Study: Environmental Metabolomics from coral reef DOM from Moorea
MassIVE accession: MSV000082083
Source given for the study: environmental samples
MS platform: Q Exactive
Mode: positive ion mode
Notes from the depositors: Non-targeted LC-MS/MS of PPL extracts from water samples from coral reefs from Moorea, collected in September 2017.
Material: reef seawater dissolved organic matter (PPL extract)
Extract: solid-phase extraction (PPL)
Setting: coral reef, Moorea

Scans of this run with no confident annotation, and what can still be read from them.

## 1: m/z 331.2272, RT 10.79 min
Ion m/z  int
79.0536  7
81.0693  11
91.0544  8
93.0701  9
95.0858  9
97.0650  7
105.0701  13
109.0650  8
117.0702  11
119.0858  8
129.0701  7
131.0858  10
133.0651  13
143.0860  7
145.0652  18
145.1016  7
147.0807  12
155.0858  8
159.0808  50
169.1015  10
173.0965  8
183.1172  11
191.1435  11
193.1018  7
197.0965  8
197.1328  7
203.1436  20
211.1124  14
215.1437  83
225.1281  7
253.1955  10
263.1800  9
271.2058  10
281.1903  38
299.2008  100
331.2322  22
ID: Tentatively CCCCCC=CC=C1C=CC(=O)C1CC=CCCCC(=O)OC or a related isomer (C21H30O3, [M+H]+).
Ranked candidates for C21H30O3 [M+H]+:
  CCCCCC=CC=C1C=CC(=O)C1CC=CCCCC(=O)OC (0.13)
  not listed (0.87)
Peaks:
  m/z 79.0536 C6H7+
  m/z 81.0693 C6H9+
  m/z 91.0544 C7H7+
  m/z 93.0701 C7H9+
  m/z 95.0858 C7H11+
  m/z 97.0650 C6H9O+
  m/z 105.0701 C8H9+
  m/z 109.0650 C7H9O+
  m/z 117.0702 C9H9+
  m/z 119.0858 C9H11+
  m/z 129.0701 C10H9+
  m/z 131.0858 C10H11+
  m/z 133.0651 C9H9O+
  m/z 143.0860 C11H11+
  m/z 145.0652 C10H9O+
  m/z 145.1016 C11H13+
  m/z 147.0807 C10H11O+
  m/z 155.0858 C12H11+
  m/z 159.0808 C11H11O+
  m/z 169.1015 C13H13+
  m/z 173.0965 C12H13O+
  m/z 183.1172 C14H15+
  m/z 191.1435 C13H19O+
  m/z 197.1328 C15H17+
  m/z 203.1436 C14H19O+
  m/z 215.1437 C15H19O+
  m/z 253.1955 C19H25+ (loss of C2H6O3)
  m/z 263.1800 C20H23+ (loss of CH8O3)
  m/z 271.2058 C19H27O+ (loss of C2H4O2)
  m/z 281.1903 C20H25O+ (loss of CH6O2)
  m/z 299.2008 C20H27O2+ (loss of CH4O)

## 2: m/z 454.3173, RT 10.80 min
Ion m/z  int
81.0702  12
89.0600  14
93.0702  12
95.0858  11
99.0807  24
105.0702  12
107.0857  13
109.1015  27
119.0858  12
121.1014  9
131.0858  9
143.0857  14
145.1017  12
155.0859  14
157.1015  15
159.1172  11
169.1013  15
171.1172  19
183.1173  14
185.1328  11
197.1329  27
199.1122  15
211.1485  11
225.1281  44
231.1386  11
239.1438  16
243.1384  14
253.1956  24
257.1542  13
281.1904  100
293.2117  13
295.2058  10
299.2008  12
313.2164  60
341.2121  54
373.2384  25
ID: Ion C25H44NO6+, likely [M+NH4]+ of C25H40O6; structure open.
Ranked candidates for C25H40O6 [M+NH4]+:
  COC1CC2(OC)OC(OC)C3C(OC(C)=O)CC(C(C)=CCC=C(C)C)C3C2C1C (0.12)
  not listed (0.88)
Peaks:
  m/z 81.0702 C6H9+
  m/z 93.0702 C7H9+
  m/z 95.0858 C7H11+
  m/z 99.0807 C6H11O+
  m/z 105.0702 C8H9+
  m/z 107.0857 C8H11+
  m/z 109.1015 C8H13+
  m/z 119.0858 C9H11+
  m/z 121.1014 C9H13+
  m/z 131.0858 C10H11+
  m/z 143.0857 C11H11+
  m/z 145.1017 C11H13+
  m/z 155.0859 C12H11+
  m/z 157.1015 C12H13+
  m/z 159.1172 C12H15+
  m/z 169.1013 C13H13+
  m/z 171.1172 C13H15+
  m/z 183.1173 C14H15+
  m/z 185.1328 C14H17+
  m/z 197.1329 C15H17+
  m/z 199.1122 C14H15O+
  m/z 211.1485 C16H19+
  m/z 225.1281 C16H17O+
  m/z 231.1386 C15H19O2+
  m/z 239.1438 C17H19O+
  m/z 243.1384 C16H19O2+
  m/z 293.2117 C18H29O3+
  m/z 341.2121 C22H29O3+
  m/z 373.2384 C23H33O4+ (loss of C2H11NO2)

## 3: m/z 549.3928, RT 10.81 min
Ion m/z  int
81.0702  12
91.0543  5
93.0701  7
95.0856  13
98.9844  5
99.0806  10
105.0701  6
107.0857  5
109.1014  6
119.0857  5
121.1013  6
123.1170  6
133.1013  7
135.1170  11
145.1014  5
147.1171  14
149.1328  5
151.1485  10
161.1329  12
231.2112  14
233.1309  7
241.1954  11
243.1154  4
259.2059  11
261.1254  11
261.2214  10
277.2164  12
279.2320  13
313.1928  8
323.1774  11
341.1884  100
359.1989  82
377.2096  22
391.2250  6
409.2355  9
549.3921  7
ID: Low-mass fragments fit 161.1329 C12H17+, 151.1485 C11H19+, 147.1171 C11H15+, 145.1014 C11H13+, 135.1170 C10H15+, 133.1013 C10H13+, 123.1170 C9H15+, 121.1013 C9H13+, 119.0857 C9H11+, 109.1014 C8H13+, 107.0857 C8H11+, 105.0701 C8H9+, 99.0806 C6H11O+, 95.0856 C7H11+, 93.0701 C7H9+, 81.0702 C6H9+. Formula: undetermined. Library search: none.

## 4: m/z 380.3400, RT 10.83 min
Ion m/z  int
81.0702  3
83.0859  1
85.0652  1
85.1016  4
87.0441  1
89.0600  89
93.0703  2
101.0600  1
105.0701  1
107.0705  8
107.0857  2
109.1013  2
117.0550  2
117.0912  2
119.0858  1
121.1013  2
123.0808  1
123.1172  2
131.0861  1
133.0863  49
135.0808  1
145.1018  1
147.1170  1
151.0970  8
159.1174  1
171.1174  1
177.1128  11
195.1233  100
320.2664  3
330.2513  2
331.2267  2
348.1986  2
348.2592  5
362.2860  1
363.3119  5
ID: Low-mass fragments fit 151.0970 C6H15O4+, 133.0863 C6H13O3+, 107.0705 C4H11O3+, 89.0600 C4H9O2+. Formula: undetermined. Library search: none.

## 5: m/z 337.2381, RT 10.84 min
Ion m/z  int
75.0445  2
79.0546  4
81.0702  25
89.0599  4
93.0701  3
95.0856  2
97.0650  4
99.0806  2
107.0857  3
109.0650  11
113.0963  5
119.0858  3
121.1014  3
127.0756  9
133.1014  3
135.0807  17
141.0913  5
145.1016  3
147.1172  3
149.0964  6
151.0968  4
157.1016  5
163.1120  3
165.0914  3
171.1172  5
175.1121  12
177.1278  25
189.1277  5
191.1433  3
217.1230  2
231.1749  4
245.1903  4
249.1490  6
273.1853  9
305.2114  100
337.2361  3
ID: Ion formula C20H33O4+; adduct and structure open. This scan alone may not settle the call.
Peaks:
  m/z 79.0546 C6H7+
  m/z 81.0702 C6H9+
  m/z 97.0650 C6H9O+
  m/z 109.0650 C7H9O+
  m/z 113.0963 C7H13O+
  m/z 127.0756 C7H11O2+
  m/z 135.0807 C9H11O+
  m/z 141.0913 C8H13O2+
  m/z 149.0964 C10H13O+
  m/z 151.0968 C6H15O4+
  m/z 157.1016 C12H13+
  m/z 171.1172 C13H15+
  m/z 175.1121 C12H15O+
  m/z 177.1278 C12H17O+
  m/z 189.1277 C13H17O+
  m/z 231.1749 C16H23O+
  m/z 249.1490 C15H21O3+ (loss of C5H12O)
  m/z 273.1853 C18H25O2+ (loss of C2H8O2)
  m/z 305.2114 C19H29O3+ (loss of CH4O)
  m/z 337.2361 C20H33O4+ (precursor)

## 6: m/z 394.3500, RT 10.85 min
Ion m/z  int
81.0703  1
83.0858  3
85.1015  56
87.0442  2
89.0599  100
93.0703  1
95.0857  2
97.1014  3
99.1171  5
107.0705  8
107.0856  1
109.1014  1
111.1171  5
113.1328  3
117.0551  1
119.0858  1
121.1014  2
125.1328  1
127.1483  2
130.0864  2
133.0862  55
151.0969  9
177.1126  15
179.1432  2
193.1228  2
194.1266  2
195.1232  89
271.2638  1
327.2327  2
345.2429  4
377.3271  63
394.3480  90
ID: Low-mass fragments fit 151.0969 C6H15O4+, 133.0862 C6H13O3+, 107.0705 C4H11O3+, 89.0599 C4H9O2+, 85.1015 C6H13+. Formula: undetermined. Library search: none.

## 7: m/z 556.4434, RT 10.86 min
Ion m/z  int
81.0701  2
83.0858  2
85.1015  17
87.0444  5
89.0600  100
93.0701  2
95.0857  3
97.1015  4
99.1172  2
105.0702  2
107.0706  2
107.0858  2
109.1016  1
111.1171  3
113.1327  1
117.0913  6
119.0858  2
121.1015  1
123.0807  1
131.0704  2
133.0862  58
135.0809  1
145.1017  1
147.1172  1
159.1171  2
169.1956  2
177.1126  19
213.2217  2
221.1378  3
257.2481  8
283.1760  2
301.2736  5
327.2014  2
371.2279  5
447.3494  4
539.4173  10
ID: Tentatively Octaethylene glycol monododecyl ether, CCCCCCCCCCCCOCCOCCOCCOCCOCCOCCOCCOCCO or a related isomer (C28H58O9, [M+NH4]+). Likely class: Organooxygen compounds.
Ranked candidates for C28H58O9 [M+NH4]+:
  Octaethylene glycol monododecyl ether, CCCCCCCCCCCCOCCOCCOCCOCCOCCOCCOCCOCCO (0.58)
  not listed (0.42)
Peaks:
  m/z 85.1015 C6H13+
  m/z 87.0444 C4H7O2+
  m/z 89.0600 C4H9O2+
  m/z 97.1015 C7H13+
  m/z 117.0913 C6H13O2+
  m/z 133.0862 C6H13O3+
  m/z 177.1126 C8H17O4+
  m/z 257.2481 C16H33O2+
  m/z 301.2736 C18H37O3+
  m/z 371.2279 C16H35O9+
  m/z 539.4173 C28H59O9+ (loss of NH3)

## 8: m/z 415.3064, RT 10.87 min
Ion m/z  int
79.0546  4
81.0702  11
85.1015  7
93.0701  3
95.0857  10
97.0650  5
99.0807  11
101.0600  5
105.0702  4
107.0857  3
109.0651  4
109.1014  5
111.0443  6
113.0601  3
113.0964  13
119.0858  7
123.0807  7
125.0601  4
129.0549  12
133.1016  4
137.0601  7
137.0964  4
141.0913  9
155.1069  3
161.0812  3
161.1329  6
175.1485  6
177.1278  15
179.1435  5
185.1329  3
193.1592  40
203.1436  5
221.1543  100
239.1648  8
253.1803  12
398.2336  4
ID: Ion C23H43O6+, likely [M+H]+ of C23H42O6; structure open.
Peaks:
  m/z 81.0702 C6H9+
  m/z 85.1015 C6H13+
  m/z 95.0857 C7H11+
  m/z 97.0650 C6H9O+
  m/z 99.0807 C6H11O+
  m/z 101.0600 C5H9O2+
  m/z 105.0702 C8H9+
  m/z 109.0651 C7H9O+
  m/z 109.1014 C8H13+
  m/z 111.0443 C6H7O2+
  m/z 113.0964 C7H13O+
  m/z 119.0858 C9H11+
  m/z 123.0807 C8H11O+
  m/z 125.0601 C7H9O2+
  m/z 129.0549 C6H9O3+
  m/z 137.0601 C8H9O2+
  m/z 137.0964 C9H13O+
  m/z 141.0913 C8H13O2+
  m/z 161.1329 C12H17+
  m/z 175.1485 C13H19+
  m/z 177.1278 C12H17O+
  m/z 179.1435 C12H19O+
  m/z 193.1592 C13H21O+
  m/z 203.1436 C14H19O+
  m/z 221.1543 C14H21O2+
  m/z 239.1648 C14H23O3+
  m/z 253.1803 C15H25O3+

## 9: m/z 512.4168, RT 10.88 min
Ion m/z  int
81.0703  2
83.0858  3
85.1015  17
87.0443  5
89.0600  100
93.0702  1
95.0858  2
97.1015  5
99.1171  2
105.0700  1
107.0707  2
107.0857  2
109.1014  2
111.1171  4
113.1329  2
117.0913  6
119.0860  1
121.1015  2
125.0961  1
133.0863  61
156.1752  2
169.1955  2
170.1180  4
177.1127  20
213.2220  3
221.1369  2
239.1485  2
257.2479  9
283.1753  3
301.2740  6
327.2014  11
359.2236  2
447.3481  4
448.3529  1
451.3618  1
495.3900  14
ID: Tentatively Dodecylheptaglycol, CCCCCCCCCCCCOCCOCCOCCOCCOCCOCCOCCO or a related isomer (C26H54O8, [M+NH4]+). Likely class: Organooxygen compounds.
Ranked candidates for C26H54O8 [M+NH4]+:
  Dodecylheptaglycol, CCCCCCCCCCCCOCCOCCOCCOCCOCCOCCOCCO (0.70)
  not listed (0.30)
Peaks:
  m/z 85.1015 C6H13+
  m/z 87.0443 C4H7O2+
  m/z 89.0600 C4H9O2+
  m/z 97.1015 C7H13+
  m/z 117.0913 C6H13O2+
  m/z 133.0863 C6H13O3+
  m/z 170.1180 C9H16NO2+
  m/z 177.1127 C8H17O4+
  m/z 257.2479 C16H33O2+
  m/z 327.2014 C14H31O8+
  m/z 495.3900 C26H55O8+ (loss of NH3)

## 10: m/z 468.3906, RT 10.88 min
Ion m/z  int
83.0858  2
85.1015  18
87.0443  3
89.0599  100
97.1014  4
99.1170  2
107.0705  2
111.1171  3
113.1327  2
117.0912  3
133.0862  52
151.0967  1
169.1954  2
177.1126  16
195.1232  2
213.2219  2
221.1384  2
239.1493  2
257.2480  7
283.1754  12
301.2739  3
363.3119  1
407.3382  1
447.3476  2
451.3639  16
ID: Ion C24H54NO7+, likely [M+NH4]+ of C24H50O7; structure open. Likely class: Organooxygen compounds.
Ranked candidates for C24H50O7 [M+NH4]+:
  Hexaethylene glycol monododecyl ether, CCCCCCCCCCCCOCCOCCOCCOCCOCCOCCO (0.38)
  CCCCCCCCCCC(C)OCCOCCOCCOCCOCCOCCO (in silico) (0.05)
  not listed (0.57)
Peaks:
  m/z 85.1015 C6H13+
  m/z 257.2480 C16H33O2+
  m/z 283.1754 C12H27O7+
  m/z 451.3639 C24H51O7+ (loss of NH3)

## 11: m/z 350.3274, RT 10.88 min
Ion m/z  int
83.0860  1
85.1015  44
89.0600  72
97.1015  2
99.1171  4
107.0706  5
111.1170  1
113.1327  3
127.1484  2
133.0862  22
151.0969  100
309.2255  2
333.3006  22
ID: Tentatively 2-[2-(2-tridecoxyethoxy)ethoxy]ethanol, CCCCCCCCCCCCCOCCOCCOCCO or a related isomer (C19H40O4, [M+NH4]+). Likely class: Organooxygen compounds.
Ranked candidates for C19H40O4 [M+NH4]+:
  2-[2-(2-tridecoxyethoxy)ethoxy]ethanol, CCCCCCCCCCCCCOCCOCCOCCO (0.57)
  not listed (0.43)
Peaks:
  m/z 85.1015 C6H13+
  m/z 107.0706 C4H11O3+
  m/z 151.0969 C6H15O4+
  m/z 333.3006 C19H41O4+ (loss of NH3)

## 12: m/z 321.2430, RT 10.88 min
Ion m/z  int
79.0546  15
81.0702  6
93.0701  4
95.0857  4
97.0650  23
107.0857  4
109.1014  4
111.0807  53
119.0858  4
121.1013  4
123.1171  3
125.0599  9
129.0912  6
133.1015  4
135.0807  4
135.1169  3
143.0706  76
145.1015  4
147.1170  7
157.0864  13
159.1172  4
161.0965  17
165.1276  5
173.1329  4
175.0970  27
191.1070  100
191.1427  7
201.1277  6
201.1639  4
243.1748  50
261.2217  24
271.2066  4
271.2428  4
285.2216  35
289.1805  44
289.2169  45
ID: Ion C20H33O3+, likely [M+H]+ of C20H32O3; structure open.
Peaks:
  m/z 79.0546 C6H7+
  m/z 81.0702 C6H9+
  m/z 95.0857 C7H11+
  m/z 97.0650 C6H9O+
  m/z 107.0857 C8H11+
  m/z 111.0807 C7H11O+
  m/z 121.1013 C9H13+
  m/z 125.0599 C7H9O2+
  m/z 129.0912 C7H13O2+
  m/z 135.0807 C9H11O+
  m/z 143.0706 C7H11O3+
  m/z 145.1015 C11H13+
  m/z 147.1170 C11H15+
  m/z 157.0864 C8H13O3+
  m/z 159.1172 C12H15+
  m/z 161.0965 C11H13O+
  m/z 165.1276 C11H17O+
  m/z 191.1070 C12H15O2+
  m/z 191.1427 C13H19O+
  m/z 201.1639 C15H21+
  m/z 243.1748 C17H23O+ (loss of C3H10O2)
  m/z 261.2217 C18H29O+ (loss of C2H4O2)
  m/z 285.2216 C20H29O+ (loss of 2 H2O)
  m/z 289.2169 C19H29O2+ (loss of CH4O)

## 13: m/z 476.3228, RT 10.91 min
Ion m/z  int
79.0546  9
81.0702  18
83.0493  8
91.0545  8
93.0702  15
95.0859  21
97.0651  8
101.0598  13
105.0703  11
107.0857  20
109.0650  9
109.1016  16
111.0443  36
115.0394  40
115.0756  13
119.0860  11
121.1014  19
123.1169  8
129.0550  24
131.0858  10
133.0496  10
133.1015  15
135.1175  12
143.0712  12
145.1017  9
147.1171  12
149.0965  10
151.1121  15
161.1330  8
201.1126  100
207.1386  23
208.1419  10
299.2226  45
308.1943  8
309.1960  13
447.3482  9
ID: Ion C24H46NO8+, likely [M+NH4]+ of C24H42O8; structure open. This scan alone may not settle the call.
Peaks:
  m/z 79.0546 C6H7+
  m/z 81.0702 C6H9+
  m/z 83.0493 C5H7O+
  m/z 91.0545 C7H7+
  m/z 93.0702 C7H9+
  m/z 95.0859 C7H11+
  m/z 97.0651 C6H9O+
  m/z 101.0598 C5H9O2+
  m/z 105.0703 C8H9+
  m/z 107.0857 C8H11+
  m/z 109.0650 C7H9O+
  m/z 109.1016 C8H13+
  m/z 111.0443 C6H7O2+
  m/z 115.0394 C5H7O3+
  m/z 115.0756 C6H11O2+
  m/z 119.0860 C9H11+
  m/z 121.1014 C9H13+
  m/z 123.1169 C9H15+
  m/z 129.0550 C6H9O3+
  m/z 131.0858 C10H11+
  m/z 133.0496 C5H9O4+
  m/z 133.1015 C10H13+
  m/z 135.1175 C10H15+
  m/z 143.0712 C7H11O3+
  m/z 145.1017 C11H13+
  m/z 147.1171 C11H15+
  m/z 149.0965 C10H13O+
  m/z 151.1121 C10H15O+
  m/z 161.1330 C12H17+
  m/z 201.1126 C10H17O4+
  m/z 207.1386 C13H19O2+
  m/z 299.2226 C17H31O4+

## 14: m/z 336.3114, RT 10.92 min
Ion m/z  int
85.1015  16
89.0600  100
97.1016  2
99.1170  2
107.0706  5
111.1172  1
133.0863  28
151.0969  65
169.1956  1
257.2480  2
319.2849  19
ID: Likely Triethylene Glycol Monododecyl Ether, CCCCCCCCCCCCOCCOCCOCCO or a close isomer (C18H38O4, [M+NH4]+). Likely class: Organooxygen compounds.
Ranked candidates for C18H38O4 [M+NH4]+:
  Triethylene Glycol Monododecyl Ether, CCCCCCCCCCCCOCCOCCOCCO (0.72)
  2-[2-[2-(10-methylundecoxy)ethoxy]ethoxy]ethanol, CC(C)CCCCCCCCCOCCOCCOCCO (0.06)
  2-[2-[2-(3-methylundecoxy)ethoxy]ethoxy]ethanol, CCCCCCCCC(C)CCOCCOCCOCCO (0.05)
  2-[2-[2-(9-methylundecoxy)ethoxy]ethoxy]ethanol, CCC(C)CCCCCCCCOCCOCCOCCO (0.04)
  2-[2-[2-(5-methylundecoxy)ethoxy]ethoxy]ethanol, CCCCCCC(C)CCCCOCCOCCOCCO (0.03)
  not listed (0.10)
Peaks:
  m/z 85.1015 C6H13+
  m/z 107.0706 C4H11O3+
  m/z 151.0969 C6H15O4+
  m/z 319.2849 C18H39O4+ (loss of NH3)

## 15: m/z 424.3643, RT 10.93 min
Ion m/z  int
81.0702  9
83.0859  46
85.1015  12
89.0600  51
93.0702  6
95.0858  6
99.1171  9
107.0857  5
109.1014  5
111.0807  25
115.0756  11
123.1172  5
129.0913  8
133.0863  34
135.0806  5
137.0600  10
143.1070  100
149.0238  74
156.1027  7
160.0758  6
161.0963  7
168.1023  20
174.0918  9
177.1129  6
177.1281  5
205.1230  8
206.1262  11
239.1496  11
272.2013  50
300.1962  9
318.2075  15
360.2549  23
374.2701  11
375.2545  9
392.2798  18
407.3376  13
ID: Likely Laureth-5, CCCCCCCCCCCCOCCOCCOCCOCCOCCO or a close isomer (C22H46O6, [M+NH4]+). Likely class: Organooxygen compounds.
Ranked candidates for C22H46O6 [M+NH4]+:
  Laureth-5, CCCCCCCCCCCCOCCOCCOCCOCCOCCO (0.27)
  not listed (0.73)
Peaks:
  m/z 81.0702 C6H9+
  m/z 83.0859 C6H11+
  m/z 85.1015 C6H13+
  m/z 93.0702 C7H9+
  m/z 95.0858 C7H11+
  m/z 99.1171 C7H15+
  m/z 107.0857 C8H11+
  m/z 109.1014 C8H13+
  m/z 111.0807 C7H11O+
  m/z 115.0756 C6H11O2+
  m/z 123.1172 C9H15+
  m/z 129.0913 C7H13O2+
  m/z 135.0806 C9H11O+
  m/z 137.0600 C8H9O2+
  m/z 143.1070 C8H15O2+
  m/z 156.1027 C8H14NO2+
  m/z 161.0963 C11H13O+
  m/z 168.1023 C9H14NO2+
  m/z 177.1281 C12H17O+
  m/z 239.1496 C10H23O6+
  m/z 407.3376 C22H47O6+ (loss of NH3)
